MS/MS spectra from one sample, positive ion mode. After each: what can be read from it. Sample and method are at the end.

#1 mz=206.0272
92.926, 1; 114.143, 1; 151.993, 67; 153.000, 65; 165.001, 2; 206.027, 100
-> Best ion formula, uncertain: C10H8NO2S+. This ion alone may not settle the call. RT 143 s.
Fragment ions: 206.027 = C10H8NO2S+ (precursor) | 153.000 = C7H5O2S+ (loss of C3H3N) | 151.993 = C7H4O2S+•

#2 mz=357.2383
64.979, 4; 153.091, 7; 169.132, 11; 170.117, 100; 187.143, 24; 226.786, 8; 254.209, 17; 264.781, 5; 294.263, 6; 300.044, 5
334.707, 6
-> Likely formula C18H32N2O5 ([M+H]+, ion C18H33N2O5+). RT 338 s.
Chance of each structure for C18H32N2O5 [M+H]+: NC(=O)CCCCCCCC(=O)NC(=O)CCCCCCCC(=O)O (in silico): 0.19 | something else: 0.81
Fragment ions: 254.209 = C15H28NO2+ | 187.143 = C9H19N2O2+ | 170.117 = C9H16NO2+ | 169.132 = C9H17N2O+ | 153.091 = C9H13O2+

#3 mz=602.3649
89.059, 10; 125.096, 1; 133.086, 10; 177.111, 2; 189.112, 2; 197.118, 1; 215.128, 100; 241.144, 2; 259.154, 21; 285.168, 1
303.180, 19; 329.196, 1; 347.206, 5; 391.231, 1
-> Candidate ion formulas, none certain: C27H57NO11P+ (100% of fragment height); C32H53NNaO8+ (100% of fragment height); C34H52NO8+ (100% of fragment height). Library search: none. RT 360 s.

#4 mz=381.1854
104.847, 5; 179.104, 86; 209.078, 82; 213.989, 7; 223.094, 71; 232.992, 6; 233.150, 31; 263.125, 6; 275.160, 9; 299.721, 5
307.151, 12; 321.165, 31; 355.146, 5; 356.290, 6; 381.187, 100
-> Best ion formula, uncertain: C18H30NaO7+. RT 379 s.
Fragment ions: 381.187 = C18H30NaO7+ (precursor) | 321.165 = C16H26NaO5+ (loss of C2H4O2) | 275.160 = C15H24NaO3+ | 233.150 = C13H22NaO2+ | 223.094 = C10H16NaO4+ | 209.078 = C9H14NaO4+ | 179.104 = C9H16NaO2+

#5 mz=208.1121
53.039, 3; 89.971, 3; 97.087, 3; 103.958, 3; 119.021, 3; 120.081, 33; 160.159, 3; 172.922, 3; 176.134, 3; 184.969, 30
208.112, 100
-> Best ion formula, uncertain: C15H14N+. RT 403 s.
Chance of each structure for C15H15NO [M+H-H2O]+: N-methyl-alpha-phenylbenzeneacetamide, CNC(=O)C(c1ccccc1)c1ccccc1: 0.13 | something else: 0.87
Fragment ions: 208.112 = C15H14N+ (precursor) | 120.081 = C8H10N+ (loss of C7H4) | 53.039 = C4H5+

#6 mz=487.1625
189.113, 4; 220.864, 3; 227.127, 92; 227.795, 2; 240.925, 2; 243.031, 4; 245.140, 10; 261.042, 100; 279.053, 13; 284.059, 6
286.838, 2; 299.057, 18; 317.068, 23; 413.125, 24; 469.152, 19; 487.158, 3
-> Precursor loses H2O to 469.152. Candidate ion formulas, none certain: C22H31O10S+ (85% of fragment height). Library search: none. RT 417 s.

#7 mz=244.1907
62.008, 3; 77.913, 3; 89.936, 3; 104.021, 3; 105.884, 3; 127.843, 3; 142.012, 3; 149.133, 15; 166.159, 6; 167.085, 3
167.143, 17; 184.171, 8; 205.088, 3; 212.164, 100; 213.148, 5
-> Likely formula C13H25NO3 ([M+H]+, ion C13H26NO3+). RT 435 s.
Fragment ions: 213.148 = C12H21O3+ (loss of CH5N) | 212.164 = C12H22NO2+ (loss of CH4O) | 167.143 = C11H19O+ (loss of C2H7NO2) | 166.159 = C11H20N+ (loss of C2H6O3) | 149.133 = C11H17+ (loss of C2H9NO3)

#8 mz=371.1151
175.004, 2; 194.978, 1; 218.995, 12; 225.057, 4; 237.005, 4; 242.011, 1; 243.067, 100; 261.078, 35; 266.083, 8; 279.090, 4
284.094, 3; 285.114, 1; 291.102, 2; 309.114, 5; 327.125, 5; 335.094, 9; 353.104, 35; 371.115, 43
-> Precursor loses H2O to 353.104. Candidate ion formulas, none certain: C19H20N2O4P+ (98% of fragment height); C20H20ClN2O3+ (98% of fragment height). The first would be C19H19N2O4P as [M+H]+. Assuming C19H20N2O4P+: fragment formulas: 353.104 C19H18N2O3P+, 237.005 C9H6N2O4P+. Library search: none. RT 444 s.

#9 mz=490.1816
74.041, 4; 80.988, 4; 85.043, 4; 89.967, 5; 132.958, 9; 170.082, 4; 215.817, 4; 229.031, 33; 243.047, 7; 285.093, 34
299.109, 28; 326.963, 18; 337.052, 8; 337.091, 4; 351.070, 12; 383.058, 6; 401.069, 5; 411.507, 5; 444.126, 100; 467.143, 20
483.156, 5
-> Candidate ion formulas, none certain: C23H28N3O9+ (55% of fragment height). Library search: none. RT 558 s.

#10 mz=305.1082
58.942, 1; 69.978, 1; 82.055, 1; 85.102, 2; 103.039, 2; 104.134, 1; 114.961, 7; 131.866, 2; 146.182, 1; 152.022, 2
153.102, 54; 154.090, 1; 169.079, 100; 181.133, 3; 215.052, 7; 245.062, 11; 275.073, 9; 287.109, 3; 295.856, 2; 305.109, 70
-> [M+H]+ of C12H21N2O3PS, probably diazinon, CCOP(=S)(OCC)Oc1cc(C)nc(C(C)C)n1. Class: Carboxylic acids and derivatives. RT 562 s.
Chance of each structure for C12H21N2O3PS [M+H]+: diazinon, CCOP(=S)(OCC)Oc1cc(C)nc(C(C)C)n1: 0.74 | CCOP(=S)(OCC)Oc1cnc(C(C)(C)C)nc1: 0.04 | CCCc1nc(C)cc(OP(=S)(OCC)OCC)n1: 0.03 | something else: 0.19
Fragment ions: 305.109 = C12H22N2O3PS+ (precursor) | 169.079 = C8H13N2S+ | 114.961 = H4O3PS+

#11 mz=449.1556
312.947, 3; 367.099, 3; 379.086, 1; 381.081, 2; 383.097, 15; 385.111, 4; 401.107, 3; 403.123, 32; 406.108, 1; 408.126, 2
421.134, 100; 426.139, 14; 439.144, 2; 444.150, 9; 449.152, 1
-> Candidate ion formulas, none certain: C21H25N2O9+ (67% of fragment height). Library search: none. RT 567 s.

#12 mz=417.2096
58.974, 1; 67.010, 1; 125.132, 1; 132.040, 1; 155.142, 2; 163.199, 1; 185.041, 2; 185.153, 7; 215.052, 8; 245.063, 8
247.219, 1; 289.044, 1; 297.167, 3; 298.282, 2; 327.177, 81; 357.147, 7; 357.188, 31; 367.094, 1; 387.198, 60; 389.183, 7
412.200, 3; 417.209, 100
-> Precursor loses CH2O to 387.198, C2H4O2 to 357.188. No confident formula. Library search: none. RT 572 s.

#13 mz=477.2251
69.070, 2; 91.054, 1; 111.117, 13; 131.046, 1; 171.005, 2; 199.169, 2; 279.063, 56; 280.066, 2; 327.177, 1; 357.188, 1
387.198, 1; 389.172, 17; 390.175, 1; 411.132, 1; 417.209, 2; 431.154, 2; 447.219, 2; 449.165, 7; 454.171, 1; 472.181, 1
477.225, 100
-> Likely formula C27H34O6 ([M+Na]+, ion C27H34NaO6+). RT 625 s.
Chance of each structure for C27H34O6 [M+Na]+: CC(C)C(=O)OCC(C)(C)C(OC(=O)c1ccccc1C(=O)OCc1ccccc1)C(C)C: 0.49 | CCCC(=O)OCC(C)(C)C(OC(=O)c1ccccc1C(=O)OCc1ccccc1)C(C)C: 0.06 | CC(C)C(=O)OC(C)(C)CC(C)(C)COC(=O)c1ccccc1C(=O)OCc1ccccc1: 0.05 | CCC(OC(=O)c1ccccc1C(=O)OCc1ccccc1)C(C)C(C)(C)OC(=O)C(C)C: 0.04 | something else: 0.36
Fragment ions: 477.225 = C27H34NaO6+ (precursor) | 111.117 = C8H15+

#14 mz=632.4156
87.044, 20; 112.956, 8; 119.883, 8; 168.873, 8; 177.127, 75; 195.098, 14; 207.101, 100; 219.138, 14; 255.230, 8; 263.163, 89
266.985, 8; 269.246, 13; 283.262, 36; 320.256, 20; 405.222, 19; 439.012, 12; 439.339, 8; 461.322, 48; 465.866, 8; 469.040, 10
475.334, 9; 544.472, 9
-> Likely formula C36H54O8 ([M+NH4]+, ion C36H58NO8+). Class: Benzene and substituted derivatives. RT 680 s.
Chance of each structure for C36H54O8 [M+NH4]+: Cc1cc(CCC(=O)OCCOCCCCOCCOC(=O)CCc2cc(C)c(O)c(C(C)(C)C)c2)cc(C(C)(C)C)c1O (in silico): 0.19 | CCOc1c(C)cc(CCC(=O)OCCOCCOCCOC(=O)CCc2cc(C)c(O)c(C(C)(C)C)c2)cc1C(C)(C)C: 0.03 | something else: 0.78
Fragment ions: 439.339 = C26H47O5+ | 320.256 = C20H34NO2+ | 283.262 = C18H35O2+ | 269.246 = C17H33O2+ | 263.163 = C16H23O3+ | 255.230 = C16H31O2+ | 219.138 = C14H19O2+ | 207.101 = C12H15O3+ | 177.127 = C12H17O+ | 87.044 = C4H7O2+

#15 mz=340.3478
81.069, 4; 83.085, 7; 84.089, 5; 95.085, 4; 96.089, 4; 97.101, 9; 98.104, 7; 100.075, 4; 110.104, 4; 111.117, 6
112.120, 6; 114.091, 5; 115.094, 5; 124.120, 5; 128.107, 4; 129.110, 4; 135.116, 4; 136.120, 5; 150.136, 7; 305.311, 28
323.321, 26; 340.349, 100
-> Best ion formula, uncertain: C22H44NO+. The selected precursor is its M+2 isotope peak. RT 692 s.

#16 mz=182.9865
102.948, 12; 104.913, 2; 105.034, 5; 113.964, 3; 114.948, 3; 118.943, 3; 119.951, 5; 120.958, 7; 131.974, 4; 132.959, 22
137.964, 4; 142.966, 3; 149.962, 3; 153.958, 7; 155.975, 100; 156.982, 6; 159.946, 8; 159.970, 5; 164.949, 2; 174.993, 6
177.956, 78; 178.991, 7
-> Reads as inorganic or metal-containing ion. RT 946 s.

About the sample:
Acquired on: LTQ Orbitrap Elite
Run type: blank
Dataset: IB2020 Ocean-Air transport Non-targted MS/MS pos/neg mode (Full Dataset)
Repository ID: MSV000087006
